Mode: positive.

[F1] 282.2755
109.100	86	C8H13+
111.116	77	C8H15+
114.092	55	C6H12NO+
121.102	62	C9H13+
123.114	65	C9H15+
135.116	65	C10H15+
139.110	77	C9H15O+
149.132	97	C11H17+
163.147	62
247.241	327	C18H31+ (H2O + NH3 lost)
248.245	86
265.251	270	C18H33O+ (NH3 lost)
266.254	78
282.278	999	precursor
Assignment: Tentative composition C18H36NO+. Retention time: 432 s.

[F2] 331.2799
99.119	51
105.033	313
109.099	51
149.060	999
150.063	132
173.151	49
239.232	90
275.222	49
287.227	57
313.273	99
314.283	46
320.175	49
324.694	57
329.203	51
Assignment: The ion is C19H39O4+. Retention time: 434 s.

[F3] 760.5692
133.085	18	C6H13O3+
161.115	10	C8H17O3+
177.111	22	C8H17O4+
221.136	13	C10H21O5+
265.164	11	C12H25O6+
285.277	14	C18H37O2+
365.139	14
449.300	13
743.550	114	C38H79O13+ (NH3 lost)
744.557	43
745.562	23
757.466	14
758.456	12
760.577	999	precursor
Assignment: Tentative composition C38H82NO13+. A better scan would help confirm this. Retention time: 435 s.
Candidates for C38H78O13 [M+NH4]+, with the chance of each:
- CCCCCCCCCCCCCCOCCOCCOCCOCCOCCOCCOCCOCCOCCOCCOCCOCCO (33%)
- something else (67%)

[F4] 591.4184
133.100	26
157.099	25
197.132	25
411.361	999	C29H47O+
412.365	303
413.367	58
429.371	122	C29H49O2+
430.375	38
591.424	86	precursor
Assignment: [M+H]+ of C35H58O7; a weak lead is CCC(CCC(C)C1CCC2C3C(=O)C=C4CC(OC5OC(CO)C(O)C(O)C5O)CCC4(C)C3CCC12C)C(C)C or something close to it. Class: Steroids and steroid derivatives. Retention time: 435 s.
Candidates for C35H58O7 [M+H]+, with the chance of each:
- CCC(CCC(C)C1CCC2C3C(=O)C=C4CC(OC5OC(CO)C(O)C(O)C5O)CCC4(C)C3CCC12C)C(C)C (60%)
- something else (40%)

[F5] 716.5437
97.102	11	C7H13+
133.085	40	C6H13O3+
177.113	31
221.133	9	C17H17+
265.162	11	C12H25O6+
285.276	10	C18H37O2+
309.192	13
329.305	24	C20H41O3+
330.311	12
503.306	33	C22H47O12+
699.524	140	C36H75O12+ (NH3 lost)
700.530	56
701.526	19
716.551	999	precursor
Assignment: Tentative composition C36H78NO12+. A better scan would help confirm this. Retention time: 436 s.

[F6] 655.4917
133.085	354	C6H13O3+
161.117	123	C8H17O3+
177.112	424	C8H17O4+
197.227	111	C14H29+
221.137	252	C10H21O5+
265.166	236	C12H25O6+
285.279	324	C18H37O2+
309.187	112	C14H29O7+
329.303	313	C20H41O3+
337.101	177
459.281	289	C20H43O11+
567.458	133
653.440	123
655.497	999	precursor
Assignment: Tentative composition C34H71O11+. A better scan would help confirm this. Retention time: 436 s.
Candidates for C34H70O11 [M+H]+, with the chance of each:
- CCCCCCCCCCCCCCOCCOCCOCCOCCOCCOCCOCCOCCOCCOCCO (20%)
- something else (80%)

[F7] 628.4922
133.085	28	C6H13O3+
177.112	36	C8H17O4+
221.136	24	C10H21O5+
265.163	23	C12H25O6+
285.278	40	C18H37O2+
309.193	18
329.304	40	C20H41O3+
415.254	30	C18H39O10+
416.258	16
567.446	13	C30H63O9+ (C2H7NO lost)
611.471	260	C32H67O10+ (NH3 lost)
612.475	98
613.479	30
628.499	999	precursor
Assignment: [M+NH4]+ of C32H66O10; a weak lead is CCCCCCCCCCCCCCOCCOCCOCCOCCOCCOCCOCCOCCOCCO or something close to it. Retention time: 437 s.
Candidates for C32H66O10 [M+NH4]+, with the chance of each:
- CCCCCCCCCCCCCCOCCOCCOCCOCCOCCOCCOCCOCCOCCO (52%)
- something else (48%)

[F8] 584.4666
133.085	87	C6H13O3+
177.112	83	C8H17O4+
221.138	45	C10H21O5+
265.163	27	C12H25O6+
285.279	70	C18H37O2+
329.305	61
330.307	17
371.226	86	C16H35O9+
372.232	19
523.421	21
567.446	595	C30H63O9+ (NH3 lost)
568.448	190
569.453	41
584.473	999	precursor
Assignment: [M+NH4]+ of C30H62O9; a weak lead is CCCCCCCCCCCCCCOCCOCCOCCOCCOCCOCCOCCOCCO or something close to it. Retention time: 439 s.
Candidates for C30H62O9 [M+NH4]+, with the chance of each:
- CCCCCCCCCCCCCCOCCOCCOCCOCCOCCOCCOCCOCCO (52%)
- something else (48%)

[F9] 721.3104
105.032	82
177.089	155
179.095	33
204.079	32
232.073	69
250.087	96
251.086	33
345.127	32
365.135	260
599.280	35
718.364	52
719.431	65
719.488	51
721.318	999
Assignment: Tentative composition C38H50NaO12+. A better scan would help confirm this. Retention time: 440 s.

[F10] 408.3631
133.086	213
151.095	34
177.111	129
195.122	407	C8H19O5+
196.126	48
197.226	33
241.252	29
285.277	44
329.303	23
391.341	999	C22H47O5+ (NH3 lost)
392.343	320
393.346	39
Assignment: [M+NH4]+ of C22H46O5; a weak lead is 2-[2-[2-(2-tetradecoxyethoxy)ethoxy]ethoxy]ethanol, CCCCCCCCCCCCCCOCCOCCOCCOCCO or something close to it. Retention time: 443 s.
Candidates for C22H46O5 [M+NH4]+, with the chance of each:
- 2-[2-[2-(2-tetradecoxyethoxy)ethoxy]ethoxy]ethanol, CCCCCCCCCCCCCCOCCOCCOCCOCCO (61%)
- something else (39%)

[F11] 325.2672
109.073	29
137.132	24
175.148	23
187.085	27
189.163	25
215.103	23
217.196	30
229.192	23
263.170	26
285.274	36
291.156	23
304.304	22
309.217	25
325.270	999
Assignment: Tentative composition C18H38NaO3+. Another ion of the same compound would help confirm this. Retention time: 445 s.

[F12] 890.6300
157.092	110
199.023	159	C8H7O6+
257.135	110	C13H21O5+
283.261	999	C18H35O2+
284.266	246
285.259	91	C21H33+
332.258	98	C21H34NO2+
357.132	98	C20H21O6+
440.252	98
555.378	95
875.620	95
887.581	98
888.540	159
890.641	980	precursor
Assignment: [M+NH4]+ of C44H88O16; a weak lead is CCCCCCCCCCCCCCCC(=O)OCCOCCOCCOCCOCCOCCOCCOCCOCCOCCOCCOCCOCCOCCO or something close to it. A better scan would help confirm this. Retention time: 448 s.
Candidates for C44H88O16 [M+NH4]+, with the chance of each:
- CCCCCCCCCCCCCCCC(=O)OCCOCCOCCOCCOCCOCCOCCOCCOCCOCCOCCOCCOCCOCCO (56%)
- something else (44%)

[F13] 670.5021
111.118	155	C8H15+
159.117	100	C12H15+
283.264	469	C18H35O2+
284.264	265
297.160	97
325.205	91
365.132	91
589.429	999	C32H61O9+ (C2H11NO2 lost)
590.427	165	C31H60NO9+ (C3H12O2 lost)
591.430	97
667.430	116
667.481	171
668.479	103
670.503	158	precursor
Assignment: Ion C34H72NO11+, likely [M+NH4]+ of C34H68O11; structure open. A better scan would help confirm this. Retention time: 455 s.
Candidates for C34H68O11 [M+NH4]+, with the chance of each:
- CCCCCCCCCCCCCCCC(=O)OCCOCCOCCOCCOCCOCCOCCOCCOCCO (49%)
- something else (51%)

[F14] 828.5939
95.083	46
133.085	49	C6H13O3+
173.153	97	C10H21O2+
231.196	75	C13H27O3+
309.278	895	C20H37O2+
310.281	252
325.192	45	C25H25+
441.221	53
811.572	166	C42H83O14+ (NH3 lost)
812.579	84
825.452	56
825.521	55
825.964	50
828.602	999	precursor
Assignment: Ion C42H86NO14+, likely [M+NH4]+ of C42H82O14; structure open. A better scan would help confirm this. Retention time: 458 s.
Candidates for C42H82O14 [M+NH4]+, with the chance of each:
- CCCCCCCCC=CCCCCCCCC(=O)OCCOCCOCCOCCOCCOCCOCCOCCOCCOCCOCCOCCO (41%)
- CCCCCCCCC=CCCCCCCCC(=O)C(O)COCCOCCOCCOCCOCCOCCOCCOCCOCCOCCOCCO (3%)
- something else (56%)

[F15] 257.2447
103.075	143	C5H11O2+
109.101	59	C8H13+
117.090	150	C6H13O2+
131.105	107	C7H15O2+
135.118	55
149.132	54
153.126	55
159.137	59	C9H19O2+ (C7H14 lost)
173.154	44	C10H21O2+ (C6H12 lost)
177.163	90	C13H21+ (C3H12O2 lost)
201.185	69	C12H25O2+ (C4H8 lost)
219.209	59
237.221	46
257.247	999	precursor
Assignment: Tentative composition C16H33O2+. Retention time: 459 s.
Candidates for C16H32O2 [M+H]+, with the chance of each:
- Methyl pentadecanoate, CCCCCCCCCCCCCCC(=O)OC (11%)
- something else (89%)

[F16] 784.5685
99.079	37
111.113	31
133.084	55	C6H13O3+
221.136	36
273.259	33
309.278	966	C20H37O2+
310.281	206
335.295	42	C22H39O2+
766.535	33
767.546	143	C40H79O13+ (NH3 lost)
768.556	65
781.520	35
781.568	35
784.576	999	precursor
Assignment: Tentative composition C40H82NO13+. A better scan would help confirm this. Retention time: 459 s.
Candidates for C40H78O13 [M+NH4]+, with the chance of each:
- CCCCCCCCC=CCCCCCCCC(=O)OCCOCCOCCOCCOCCOCCOCCOCCOCCOCCOCCO (in silico) (13%)
- something else (87%)

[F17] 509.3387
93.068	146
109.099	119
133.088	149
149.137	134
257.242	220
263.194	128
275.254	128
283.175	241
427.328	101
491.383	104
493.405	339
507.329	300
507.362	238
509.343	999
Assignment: Tentative composition C27H50NaO7+. Another ion of the same compound would help confirm this. Retention time: 460 s.

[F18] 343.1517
95.089	61
105.033	562	C7H5O+
106.035	75
111.080	59	C7H11O+
111.118	45	C8H15+
153.106	51
155.050	47
156.858	42
163.075	999	C10H11O2+
164.079	208
267.274	40
305.220	44
323.324	55
341.314	44
Assignment: Tentatively Di(propylene glycol) dibenzoate, CC(COCC(C)OC(=O)c1ccccc1)OC(=O)c1ccccc1 (C20H22O5, [M+H]+). A better scan would help confirm this. Retention time: 460 s.
Candidates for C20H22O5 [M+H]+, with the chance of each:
- Di(propylene glycol) dibenzoate, CC(COCC(C)OC(=O)c1ccccc1)OC(=O)c1ccccc1 (60%)
- 2-(2-benzoyloxypropoxy)propyl benzoate, CC(COC(=O)c1ccccc1)OCC(C)OC(=O)c1ccccc1 (7%)
- 3-(3-benzoyloxypropoxy)propyl benzoate, O=C(OCCCOCCCOC(=O)c1ccccc1)c1ccccc1 (6%)
- 2-(1-benzoyloxypropan-2-yloxy)propyl benzoate, CC(COC(=O)c1ccccc1)OC(C)COC(=O)c1ccccc1 (6%)
- something else (21%)

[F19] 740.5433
95.085	26
97.102	23
109.102	56	C8H13+
133.084	27
265.163	25
309.278	879	C20H37O2+
310.280	200
337.103	42
353.302	28
365.131	29
723.522	222	C38H75O12+ (NH3 lost)
724.531	111
725.522	43
740.552	999	precursor
Assignment: Ion C38H78NO12+, likely [M+NH4]+ of C38H74O12; structure open. A better scan would help confirm this. Retention time: 460 s.
Candidates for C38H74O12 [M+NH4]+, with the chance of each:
- CCCCCCCCC=CCCCCCCCC(=O)OCCOCCOCCOCCOCCOCCOCCOCCOCCOCCO (in silico) (14%)
- something else (86%)

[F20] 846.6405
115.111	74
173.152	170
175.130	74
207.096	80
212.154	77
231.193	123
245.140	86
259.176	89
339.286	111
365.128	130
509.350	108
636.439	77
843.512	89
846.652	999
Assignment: Tentative composition C43H92NO14+. A better scan would help confirm this. Retention time: 461 s.

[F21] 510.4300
89.061	69
133.085	88
133.103	50
177.113	91
211.239	62	C15H31+
283.172	279	C12H27O7+
284.176	54
299.291	123
343.317	100
449.381	58	C25H53O6+ (C2H7NO lost)
493.409	999	C27H57O7+ (NH3 lost)
494.411	223
495.420	92
510.435	344	precursor
Assignment: Ion C27H60NO7+, likely [M+NH4]+ of C27H56O7; structure open. A better scan would help confirm this. Retention time: 461 s.
Candidates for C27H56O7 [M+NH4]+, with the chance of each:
- CCCCCCCCCCCCCCCOCCOCCOCCOCCOCCOCCO (50%)
- something else (50%)

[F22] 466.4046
133.085	173
177.111	95
211.237	34
213.111	33
221.138	42
239.148	298	C10H23O6+
240.151	53
255.265	35
299.294	68
343.319	54
449.383	999	C25H53O6+ (NH3 lost)
450.384	316
451.386	82
466.406	59	precursor
Assignment: Ion C25H56NO6+, likely [M+NH4]+ of C25H52O6; structure open. Retention time: 463 s.
Candidates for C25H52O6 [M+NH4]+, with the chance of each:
- CCCCCCCCCCCCCCCOCCOCCOCCOCCOCCO (48%)
- CC(C)CCCC(C)CCCC(C)CCOCCOCCOCCOCCOCCO (4%)
- something else (48%)

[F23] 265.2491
91.056	60
95.084	80	C7H11+
107.087	58
109.101	130	C8H13+
121.100	138	C9H13+
135.117	80	C10H15+
136.121	84
139.110	62	C9H15O+
149.128	110
177.163	106	C13H21+ (C5H12O lost)
181.162	64
247.241	345	C18H31+ (H2O lost)
248.247	66
265.251	999	precursor
Assignment: Tentative composition C18H33O+. Retention time: 465 s.

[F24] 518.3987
97.102	57	C7H13+
125.096	73	C8H13O+
177.091	163	C11H13O2+
227.125	471	C12H19O4+
228.129	65
245.139	999	C12H21O5+
246.141	57
309.279	218	C20H37O2+
313.272	752	C19H37O3+
314.274	213
315.280	80
483.368	467	C28H51O6+ (H2O + NH3 lost)
484.370	324
485.372	56
Assignment: Tentative composition C28H56NO7+. Retention time: 466 s.

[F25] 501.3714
125.096	158	C8H13O+
171.101	140	C9H15O3+
189.114	192
227.127	750	C12H19O4+
228.129	201
243.122	127	C12H19O5+
245.137	997	C12H21O5+
246.139	160
313.272	999	C19H37O3+
314.274	283
315.278	99
481.347	169
483.367	718	C28H51O6+ (H2O lost)
484.366	242
Assignment: Tentative composition C28H53O7+. Retention time: 468 s.

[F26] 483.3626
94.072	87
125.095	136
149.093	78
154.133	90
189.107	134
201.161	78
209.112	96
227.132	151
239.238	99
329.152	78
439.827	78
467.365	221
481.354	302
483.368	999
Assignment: Tentative composition C28H51O6+. May be an in-source fragment. Retention time: 469 s.

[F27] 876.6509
133.085	22	C6H13O3+
143.105	12	C8H15O2+
177.111	14	C8H17O4+
313.308	12	C20H41O2+
357.334	14	C22H45O3+
465.298	12
533.350	12
573.349	10
859.635	81	C44H91O15+ (NH3 lost)
860.637	24
861.638	19
873.568	21
874.628	12
876.662	999	precursor
Assignment: Ion C44H94NO15+, likely [M+NH4]+ of C44H90O15; structure open. A better scan would help confirm this. Retention time: 469 s.
Candidates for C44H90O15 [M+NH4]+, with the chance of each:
- CCCCCCCCCCCCCCCCOCCOCCOCCOCCOCCOCCOCCOCCOCCOCCOCCOCCOCCOCCO (25%)
- something else (75%)

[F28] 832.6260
133.086	35	C6H13O3+
177.112	15	C8H17O4+
221.140	18
309.186	13
313.307	23	C20H41O2+
337.101	11
523.361	13
529.330	15
554.293	16
815.605	108	C42H87O14+ (NH3 lost)
816.617	47
817.608	23
818.617	13
832.635	999	precursor
Assignment: [M+NH4]+ of C42H86O14; a weak lead is CCCCCCCCCCCCCCCCOCCOCCOCCOCCOCCOCCOCCOCCOCCOCCOCCOCCOCCO or something close to it. A better scan would help confirm this. Retention time: 470 s.
Candidates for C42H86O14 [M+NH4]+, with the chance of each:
- CCCCCCCCCCCCCCCCOCCOCCOCCOCCOCCOCCOCCOCCOCCOCCOCCOCCOCCO (58%)
- something else (42%)

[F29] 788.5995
133.085	56	C6H13O3+
177.111	36	C8H17O4+
221.141	29
313.310	42	C20H41O2+
337.102	32
357.342	36
365.134	38
449.325	94
549.364	26
771.579	161	C40H83O13+ (NH3 lost)
772.584	63
773.578	27
785.544	39
788.610	999	precursor
Assignment: Tentative composition C40H86NO13+. A better scan would help confirm this. Retention time: 473 s.
Candidates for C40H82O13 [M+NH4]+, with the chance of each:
- CCCCCCCCCCCCCCCCOCCOCCOCCOCCOCCOCCOCCOCCOCCOCCOCCOCCO (24%)
- something else (76%)

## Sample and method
Source: Homo sapiens
MS platform: maXis
Study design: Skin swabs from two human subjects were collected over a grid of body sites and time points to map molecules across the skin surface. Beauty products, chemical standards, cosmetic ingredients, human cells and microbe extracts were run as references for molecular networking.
Material: skin swab
Title: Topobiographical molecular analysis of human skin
